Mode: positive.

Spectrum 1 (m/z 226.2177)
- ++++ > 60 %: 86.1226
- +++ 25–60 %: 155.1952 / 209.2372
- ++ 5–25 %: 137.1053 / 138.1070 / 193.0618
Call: Composition C14H28NO+; not identified further. A better scan would help confirm this. Some main peaks are unassigned, so the spectrum may be mixed. Elutes at 31.9 min.

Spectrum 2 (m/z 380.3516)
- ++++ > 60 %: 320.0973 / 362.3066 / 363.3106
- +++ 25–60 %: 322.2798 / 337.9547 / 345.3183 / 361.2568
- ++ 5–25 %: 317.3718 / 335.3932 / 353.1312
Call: Best ion formula, uncertain: C22H47NNaO2+. This ion alone may not settle the call. Some main peaks are unassigned, so the spectrum may be mixed. Elutes at 31.9 min.

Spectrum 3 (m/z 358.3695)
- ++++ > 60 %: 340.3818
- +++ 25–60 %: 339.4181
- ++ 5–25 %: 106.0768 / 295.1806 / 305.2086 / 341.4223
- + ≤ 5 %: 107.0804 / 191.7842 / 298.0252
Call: Composition C22H48NO2+; not identified further. A better scan would help confirm this. Elutes at 31.9 min.

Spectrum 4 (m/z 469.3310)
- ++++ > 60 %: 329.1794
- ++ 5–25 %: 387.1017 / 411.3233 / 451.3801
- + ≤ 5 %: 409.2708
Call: Composition C28H46NaO4+; not identified further. A better scan would help confirm this. Some main peaks are unassigned, so the spectrum may be mixed. Elutes at 32.0 min.

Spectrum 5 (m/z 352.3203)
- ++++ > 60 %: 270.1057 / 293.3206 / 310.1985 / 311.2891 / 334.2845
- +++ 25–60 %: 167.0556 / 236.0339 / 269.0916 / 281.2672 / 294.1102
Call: Best ion formula, uncertain: C20H43NNaO2+. This ion alone may not settle the call. Some main peaks are unassigned, so the spectrum may be mixed. Elutes at 31.9 min.

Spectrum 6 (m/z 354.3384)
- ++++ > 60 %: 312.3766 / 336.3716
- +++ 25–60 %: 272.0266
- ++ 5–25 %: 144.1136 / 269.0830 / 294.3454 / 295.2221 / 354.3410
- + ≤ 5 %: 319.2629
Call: Best ion formula, uncertain: C22H44NO2+. A better scan would help confirm this. Some main peaks are unassigned, so the spectrum may be mixed. Elutes at 32.0 min.

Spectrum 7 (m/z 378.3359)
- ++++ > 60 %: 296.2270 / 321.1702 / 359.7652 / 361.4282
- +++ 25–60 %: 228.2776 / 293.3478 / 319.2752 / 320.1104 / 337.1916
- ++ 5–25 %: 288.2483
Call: Composition C22H45NNaO2+; not identified further. This ion alone may not settle the call. Some main peaks are unassigned, so the spectrum may be mixed. Elutes at 32.0 min.

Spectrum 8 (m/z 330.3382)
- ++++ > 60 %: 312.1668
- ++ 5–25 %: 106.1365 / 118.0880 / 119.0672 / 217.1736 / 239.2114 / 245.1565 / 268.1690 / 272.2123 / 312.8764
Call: Best ion formula, uncertain: C20H44NO2+. Some main peaks are unassigned, so the spectrum may be mixed. Elutes at 32.0 min.

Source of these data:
Source: Homo sapiens
Acquired on: LTQ Orbitrap Velos
Strain: HEK293T
Material: cells
Treatment: viral protein orf7a plasmid
Time: 48 h
Title: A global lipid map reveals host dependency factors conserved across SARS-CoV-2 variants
